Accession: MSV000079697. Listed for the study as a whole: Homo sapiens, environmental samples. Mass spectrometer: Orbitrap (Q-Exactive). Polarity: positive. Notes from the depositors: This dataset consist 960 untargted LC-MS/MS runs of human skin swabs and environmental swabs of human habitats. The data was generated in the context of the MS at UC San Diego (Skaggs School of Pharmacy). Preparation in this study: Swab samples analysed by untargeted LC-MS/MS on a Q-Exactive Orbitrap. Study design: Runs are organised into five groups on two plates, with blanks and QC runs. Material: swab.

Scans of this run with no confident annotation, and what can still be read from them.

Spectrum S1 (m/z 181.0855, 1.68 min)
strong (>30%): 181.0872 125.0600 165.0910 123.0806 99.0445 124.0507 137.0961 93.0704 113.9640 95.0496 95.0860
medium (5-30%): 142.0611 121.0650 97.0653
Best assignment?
Precursor loses CO2 to 137.0961, C2H4O2 to 121.0650, C3H2O3 to 95.0860. Small ions: 142.0611 C5H8N3O2+, 137.0961 C9H13O+, 125.0600 C7H9O2+, 124.0507 C5H6N3O+, 123.0806 C8H11O+, 121.0650 C8H9O+, 99.0445 C5H7O2+, 97.0653 C6H9O+, 95.0860 C7H11+, 95.0496 C6H7O+, 93.0704 C7H9+.

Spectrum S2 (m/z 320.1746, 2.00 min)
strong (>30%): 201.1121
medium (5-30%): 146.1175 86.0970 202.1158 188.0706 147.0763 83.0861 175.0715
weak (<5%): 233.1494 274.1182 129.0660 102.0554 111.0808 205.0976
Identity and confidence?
Small ions: 147.0763 C5H11N2O3+, 146.1175 C7H16NO2+, 86.0970 C5H12N+, 83.0861 C6H11+.

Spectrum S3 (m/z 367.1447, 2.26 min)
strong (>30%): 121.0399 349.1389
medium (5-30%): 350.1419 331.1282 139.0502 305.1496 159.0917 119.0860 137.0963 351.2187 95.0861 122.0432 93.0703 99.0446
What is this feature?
Small ions: 159.0917 C10H11N2+, 139.0502 C6H7N2O2+, 137.0963 C9H13O+, 119.0860 C9H11+, 99.0446 C5H7O2+, 95.0861 C7H11+, 93.0703 C7H9+.

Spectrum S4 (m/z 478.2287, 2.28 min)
strong (>30%): 115.0393 [C5H7O3+] 133.0496 [C5H9O4+] 107.0495 [C7H7O+] 97.0288 [C5H5O2+] 89.0602 [C4H9O2+] 87.0446 [C4H7O2+] 149.0961 [C10H13O+] 149.0597 [C9H9O2+] 85.0290 [C4H5O2+]
medium (5-30%): 133.0860 [C6H13O3+] 173.0960 [C12H13O+] 150.0761 [C5H12NO4+] 145.0495 [C6H9O4+] 191.1065 [C12H15O2+]
What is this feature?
Tentatively CC(CCc1ccc(O)cc1)OC1OC(COC2OCC(O)(CO)C2O)C(O)C(O)C1O or a related isomer (C21H32O11, [M+NH4]+). Likely class: Fatty Acyls. Estimated probability 0.63.
Candidates for C21H32O11 [M+NH4]+, with the chance of each: CC(CCc1ccc(O)cc1)OC1OC(COC2OCC(O)(CO)C2O)C(O)C(O)C1O (63%); CC(CCc1ccc(O)cc1)OC1OC(COC2OC(CO)C(O)C2O)C(O)C(O)C1O (6%); CC(CCc1ccc(O)cc1)OC1OC(COC2OCC(O)C(O)C2O)C(O)C(O)C1O (3%); other (28%)

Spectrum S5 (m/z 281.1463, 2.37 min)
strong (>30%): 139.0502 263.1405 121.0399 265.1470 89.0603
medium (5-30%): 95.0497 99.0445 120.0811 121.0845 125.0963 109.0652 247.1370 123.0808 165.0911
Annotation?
Small ions: 125.0963 C8H13O+, 123.0808 C8H11O+, 109.0652 C7H9O+, 99.0445 C5H7O2+, 95.0497 C6H7O+, 89.0603 C4H9O2+.

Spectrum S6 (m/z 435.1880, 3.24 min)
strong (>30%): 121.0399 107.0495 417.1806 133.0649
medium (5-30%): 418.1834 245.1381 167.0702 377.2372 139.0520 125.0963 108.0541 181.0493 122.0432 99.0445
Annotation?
Small ions: 125.0963 C8H13O+, 107.0495 C7H7O+, 99.0445 C5H7O2+.

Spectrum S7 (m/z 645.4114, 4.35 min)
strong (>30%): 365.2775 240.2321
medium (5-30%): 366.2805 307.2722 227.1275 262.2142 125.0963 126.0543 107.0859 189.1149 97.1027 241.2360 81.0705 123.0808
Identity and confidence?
Small ions: 125.0963 C8H13O+, 123.0808 C8H11O+, 107.0859 C8H11+, 81.0705 C6H9+.

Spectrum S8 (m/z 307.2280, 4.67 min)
strong (>30%): 127.1118 [C8H15O+] 147.1168 [C11H15+] 93.0703 [C7H9+] 109.1015 [C8H13+] 153.0910 [C9H13O2+] 135.0805 [C9H11O+] 107.0858 [C8H11+] 229.1951 [C17H25+ (loss of C2H6O3)] 289.2219 134.0964 95.0859 [C7H11+] 119.0857 [C9H11+] 121.1014 [C9H13+] 133.1012 [C10H13+]
Best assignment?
C19H31O3+; most likely C19H30O3 as [M+H]+. No structure assigned. Estimated probability 0.78.

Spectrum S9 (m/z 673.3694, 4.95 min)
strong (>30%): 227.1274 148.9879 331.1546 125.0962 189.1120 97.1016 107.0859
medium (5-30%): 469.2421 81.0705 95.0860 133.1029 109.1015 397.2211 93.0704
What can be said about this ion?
Small ions: 125.0962 C8H13O+, 109.1015 C8H13+, 107.0859 C8H11+, 97.1016 C7H13+, 95.0860 C7H11+, 93.0704 C7H9+, 81.0705 C6H9+.

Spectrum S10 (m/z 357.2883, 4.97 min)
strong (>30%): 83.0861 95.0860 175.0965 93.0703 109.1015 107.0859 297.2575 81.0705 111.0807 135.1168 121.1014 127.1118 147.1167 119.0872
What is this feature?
Small ions: 147.1167 C11H15+, 135.1168 C10H15+, 127.1118 C8H15O+, 121.1014 C9H13+, 111.0807 C7H11O+, 109.1015 C8H13+, 107.0859 C8H11+, 95.0860 C7H11+, 93.0703 C7H9+, 83.0861 C6H11+, 81.0705 C6H9+.

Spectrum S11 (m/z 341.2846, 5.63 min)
strong (>30%): 240.2321
medium (5-30%): 341.2872 [precursor] 95.0860 [C7H11+] 135.1169 [C10H15+] 109.1015 [C8H13+] 163.0753 191.1794 [C14H23+] 283.2419 [C21H31+ (loss of C3H6O)] 107.0859 [C8H11+] 323.2731 [C24H35+ (loss of H2O)] 121.1014 [C9H13+] 93.0704 [C7H9+] 81.0705 [C6H9+] 105.0338 [C7H5O+]
Which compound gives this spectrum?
Best ion formula, uncertain: C24H37O+. Estimated probability 0.83.

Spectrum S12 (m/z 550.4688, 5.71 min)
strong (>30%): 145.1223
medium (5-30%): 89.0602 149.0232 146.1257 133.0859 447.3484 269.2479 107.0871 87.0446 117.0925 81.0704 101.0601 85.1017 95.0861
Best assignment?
Small ions: 145.1223 C8H17O2+, 133.0859 C6H13O3+, 101.0601 C5H9O2+, 95.0861 C7H11+, 89.0602 C4H9O2+, 87.0446 C4H7O2+, 85.1017 C6H13+, 81.0704 C6H9+. Candidate ion formulas, none certain: C30H64NO7+ (65% of fragment height).

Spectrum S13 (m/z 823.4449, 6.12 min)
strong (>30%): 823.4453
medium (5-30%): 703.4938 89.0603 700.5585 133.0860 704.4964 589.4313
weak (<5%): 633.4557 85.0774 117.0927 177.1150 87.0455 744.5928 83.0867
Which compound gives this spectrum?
Best ion formula, uncertain: C41H68NaO15+.

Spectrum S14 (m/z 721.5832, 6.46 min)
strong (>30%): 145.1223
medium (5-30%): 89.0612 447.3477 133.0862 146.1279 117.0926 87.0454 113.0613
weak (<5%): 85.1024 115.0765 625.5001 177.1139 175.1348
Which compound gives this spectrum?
Small ions: 145.1223 C8H17O2+, 133.0862 C6H13O3+.

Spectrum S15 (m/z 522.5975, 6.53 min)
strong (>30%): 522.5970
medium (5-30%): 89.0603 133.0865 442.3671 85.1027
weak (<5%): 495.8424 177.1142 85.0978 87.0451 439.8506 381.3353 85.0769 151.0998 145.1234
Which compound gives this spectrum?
Best ion formula, uncertain: C36H76N+. This scan alone may not settle the call.
